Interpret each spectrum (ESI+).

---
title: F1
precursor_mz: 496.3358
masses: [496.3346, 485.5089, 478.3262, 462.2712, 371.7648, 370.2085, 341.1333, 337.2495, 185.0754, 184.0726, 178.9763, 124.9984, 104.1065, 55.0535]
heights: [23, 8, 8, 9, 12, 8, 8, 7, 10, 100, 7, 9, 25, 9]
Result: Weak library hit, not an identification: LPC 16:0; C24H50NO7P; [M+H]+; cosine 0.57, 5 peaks. Low-mass fragments fit 104.1065 C5H14NO+, 55.0535 C4H7+. Possible markers: 104.1065 (choline). Eluted at 12.5 min.

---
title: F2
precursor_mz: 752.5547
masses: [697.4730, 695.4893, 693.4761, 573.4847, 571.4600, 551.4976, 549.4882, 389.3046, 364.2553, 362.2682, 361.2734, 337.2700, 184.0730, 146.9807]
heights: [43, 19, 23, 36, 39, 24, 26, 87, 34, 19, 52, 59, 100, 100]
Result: Best ion formula, uncertain: C43H79NO7P+. Eluted at 13.8 min.
Annotated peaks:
693.4761 C40H70O7P+ (loss of C3H9N)
573.4847 C37H65O4+
389.3046 C25H41O3+
362.2682 C22H36NO3+
361.2734 C23H37O3+
337.2700 C21H37O3+
184.0730 C5H15NO4P+

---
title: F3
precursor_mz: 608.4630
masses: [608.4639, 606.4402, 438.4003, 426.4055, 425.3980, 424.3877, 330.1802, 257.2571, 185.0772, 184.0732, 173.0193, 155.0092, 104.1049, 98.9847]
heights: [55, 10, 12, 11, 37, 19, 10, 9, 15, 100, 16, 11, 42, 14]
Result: Likely the lipid LPC 24:0 (C32H66NO7P, [M+H]+). Eluted at 12.3 min.
Annotated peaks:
608.4639 precursor
426.4055 C30H52N+
425.3980 C27H53O3+
330.1802 C16H29NO4P+
173.0193 C3H10O6P+
155.0092 C3H8O5P+
98.9847 H4O4P+

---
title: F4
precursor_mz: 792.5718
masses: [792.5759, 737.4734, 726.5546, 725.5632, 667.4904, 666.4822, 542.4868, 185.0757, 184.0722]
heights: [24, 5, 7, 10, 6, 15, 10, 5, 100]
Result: Best ion formula, uncertain: C42H83NO10P+. Eluted at 12.7 min.
Annotated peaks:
792.5759 precursor
725.5632 C39H82O9P+ (loss of C3HNO)
667.4904 C35H72O9P+
184.0722 C5H15NO4P+

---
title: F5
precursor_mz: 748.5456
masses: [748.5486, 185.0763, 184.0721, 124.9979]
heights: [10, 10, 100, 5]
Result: A weak lead: PC 32:1;O, C40H78NO9P, [M+H]+. Eluted at 12.6 min.
Annotated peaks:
748.5486 precursor
184.0721 C5H15NO4P+
124.9979 C2H6O4P+

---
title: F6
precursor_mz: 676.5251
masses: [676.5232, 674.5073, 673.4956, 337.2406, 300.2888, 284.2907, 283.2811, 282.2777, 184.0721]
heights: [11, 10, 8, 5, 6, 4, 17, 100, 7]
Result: Likely the lipid PC O-29:1 (C37H74NO7P, [M+H]+). Eluted at 13.0 min.
Annotated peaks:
676.5232 precursor
300.2888 C18H38NO2+
282.2777 C18H36NO+
184.0721 C5H15NO4P+

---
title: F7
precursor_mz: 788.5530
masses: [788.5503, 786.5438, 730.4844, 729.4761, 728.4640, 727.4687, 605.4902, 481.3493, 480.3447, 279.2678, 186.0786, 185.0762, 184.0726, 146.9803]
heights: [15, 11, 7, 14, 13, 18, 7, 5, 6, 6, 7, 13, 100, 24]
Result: Best ion formula, uncertain: C44H80NNaO7P+. Eluted at 13.2 min.
Annotated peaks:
729.4761 C41H71NaO7P+ (loss of C3H9N)
279.2678 C19H35O+
146.9803 C2H5NaO4P+

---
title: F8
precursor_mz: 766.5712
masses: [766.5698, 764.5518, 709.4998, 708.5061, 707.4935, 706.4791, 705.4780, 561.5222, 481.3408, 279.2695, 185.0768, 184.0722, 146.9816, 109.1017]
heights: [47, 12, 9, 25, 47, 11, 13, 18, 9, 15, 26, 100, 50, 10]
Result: Best ion formula, uncertain: C44H81NO7P+. Eluted at 16.3 min.
Annotated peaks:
766.5698 precursor
707.4935 C41H72O7P+ (loss of C3H9N)
561.5222 C37H69O3+
481.3408 C28H50O4P+
279.2695 C19H35O+
184.0722 C5H15NO4P+
109.1017 C8H13+

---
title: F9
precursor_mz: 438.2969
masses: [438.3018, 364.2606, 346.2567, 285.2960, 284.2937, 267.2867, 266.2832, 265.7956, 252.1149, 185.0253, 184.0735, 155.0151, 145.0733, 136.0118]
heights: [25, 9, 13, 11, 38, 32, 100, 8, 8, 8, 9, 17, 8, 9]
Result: Likely formula C21H44NO6P ([M+H]+, ion C21H45NO6P+). Eluted at 13.7 min.
Annotated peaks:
364.2606 C18H39NO4P+ (loss of C3H6O2)
284.2937 C18H38NO+
266.2832 C18H36N+

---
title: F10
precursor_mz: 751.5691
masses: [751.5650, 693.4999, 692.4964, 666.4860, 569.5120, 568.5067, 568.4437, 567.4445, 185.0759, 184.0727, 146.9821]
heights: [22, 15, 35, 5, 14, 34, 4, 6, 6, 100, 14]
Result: Best ion formula, uncertain: C41H81N2NaO6P+. Eluted at 12.7 min.
Annotated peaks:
751.5650 precursor
692.4964 C38H72NNaO6P+ (loss of C3H9N)
666.4860 C36H70NNaO6P+ (loss of C5H11N)

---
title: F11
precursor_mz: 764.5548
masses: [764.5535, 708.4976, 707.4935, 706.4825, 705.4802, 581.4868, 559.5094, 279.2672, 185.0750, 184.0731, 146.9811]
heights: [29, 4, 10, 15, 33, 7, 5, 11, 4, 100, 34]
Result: Best ion formula, uncertain: C42H80NNaO7P+. Eluted at 13.7 min.
Annotated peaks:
764.5535 precursor
707.4935 C39H73NaO7P+ (loss of C3H7N)
705.4802 C39H71NaO7P+ (loss of C3H9N)
146.9811 C2H5NaO4P+

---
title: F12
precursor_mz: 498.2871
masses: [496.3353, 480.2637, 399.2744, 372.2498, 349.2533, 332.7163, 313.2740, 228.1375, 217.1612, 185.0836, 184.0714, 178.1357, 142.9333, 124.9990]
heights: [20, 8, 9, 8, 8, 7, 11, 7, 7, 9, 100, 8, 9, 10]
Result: No confident match or formula. Eluted at 12.3 min.

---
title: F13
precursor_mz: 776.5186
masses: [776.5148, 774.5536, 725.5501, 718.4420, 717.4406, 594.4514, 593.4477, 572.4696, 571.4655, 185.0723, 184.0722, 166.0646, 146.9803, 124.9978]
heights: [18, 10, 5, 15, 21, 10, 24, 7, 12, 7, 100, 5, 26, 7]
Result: Best ion formula, uncertain: C42H76NNaO8P+. Class: Glycerophospholipids. Eluted at 12.6 min.
Annotated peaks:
776.5148 precursor
718.4420 C38H66NNaO8P+ (loss of C4H10)
717.4406 C39H67NaO8P+ (loss of C3H9N)
166.0646 C12H8N+
146.9803 C2H5NaO4P+

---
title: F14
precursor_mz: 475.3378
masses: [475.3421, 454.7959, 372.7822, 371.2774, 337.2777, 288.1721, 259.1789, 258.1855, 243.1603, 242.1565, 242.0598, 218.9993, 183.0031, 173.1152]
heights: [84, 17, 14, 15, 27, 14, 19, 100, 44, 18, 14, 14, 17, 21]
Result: Not annotated. Eluted at 12.6 min.

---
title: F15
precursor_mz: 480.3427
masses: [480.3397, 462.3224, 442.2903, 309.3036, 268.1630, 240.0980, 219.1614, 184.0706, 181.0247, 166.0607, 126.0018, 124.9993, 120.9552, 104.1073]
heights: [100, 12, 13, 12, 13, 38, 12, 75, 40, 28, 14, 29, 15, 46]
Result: Composition C24H51NO6P+; not identified further. Eluted at 13.9 min.
Annotated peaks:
480.3397 precursor
240.0980 C8H19NO5P+
181.0247 C5H10O5P+
166.0607 C5H13NO3P+
124.9993 C2H6O4P+
104.1073 C5H14NO+

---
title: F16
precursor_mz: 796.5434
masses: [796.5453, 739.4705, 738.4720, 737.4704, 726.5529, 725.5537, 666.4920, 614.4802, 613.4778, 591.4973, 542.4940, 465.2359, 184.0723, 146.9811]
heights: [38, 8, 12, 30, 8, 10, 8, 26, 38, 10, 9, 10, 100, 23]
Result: Best ion formula, uncertain: C42H80NNaO9P+. Eluted at 12.7 min.
Annotated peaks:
796.5453 precursor
737.4704 C39H71NaO9P+ (loss of C3H9N)
542.4940 C36H64NO2+
465.2359 C23H39NaO6P+
146.9811 C2H5NaO4P+

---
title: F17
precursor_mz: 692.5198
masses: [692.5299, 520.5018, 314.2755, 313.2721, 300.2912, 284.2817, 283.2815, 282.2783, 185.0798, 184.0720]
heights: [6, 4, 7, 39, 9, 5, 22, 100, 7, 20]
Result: Tentatively LNAPE 16:0/N-16:0, CCCCCCCCCCCCCCCC(=O)NCCOP(=O)(O)OCC(O)COC(=O)CCCCCCCCCCCCCCC or a related isomer (C37H74NO8P, [M+H]+). Eluted at 12.7 min.
Chance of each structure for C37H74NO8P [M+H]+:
LNAPE 16:0/N-16:0, CCCCCCCCCCCCCCCC(=O)NCCOP(=O)(O)OCC(O)COC(=O)CCCCCCCCCCCCCCC (53%)
none of these (47%)
Annotated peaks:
313.2721 C19H37O3+
300.2912 C18H38NO2+
282.2783 C18H36NO+
185.0798 C9H13O4+
184.0720 C5H15NO4P+

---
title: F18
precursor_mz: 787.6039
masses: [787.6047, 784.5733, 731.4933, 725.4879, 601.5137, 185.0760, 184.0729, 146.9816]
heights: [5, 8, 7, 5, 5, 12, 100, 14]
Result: Composition C44H85NO8P+; not identified further. What was isolated is the M+1 isotope of that ion. Eluted at 14.1 min.

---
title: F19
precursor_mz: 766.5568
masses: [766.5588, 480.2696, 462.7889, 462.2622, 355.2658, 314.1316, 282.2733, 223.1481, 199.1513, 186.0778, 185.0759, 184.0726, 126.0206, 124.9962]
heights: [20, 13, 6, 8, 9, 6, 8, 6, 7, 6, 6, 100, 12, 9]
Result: Best ion formula, uncertain: C40H81NO10P+. Eluted at 12.5 min.
Annotated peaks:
766.5588 precursor
480.2696 C22H43NO8P+
223.1481 C17H19+
184.0726 C5H15NO4P+

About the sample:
Organism: Mus musculus
MS platform: maXis
Study design: Control mouse dataset with aqueous (A) and organic (B) extraction fractions of numbered samples, plus chow, stool, control and QC samples. Runs are triplicate injections of each sample.
Preparation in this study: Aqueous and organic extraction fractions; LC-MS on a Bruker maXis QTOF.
Sample metadata: extract: aqueous
Dataset: Mouse dataset
Tags: Mouse
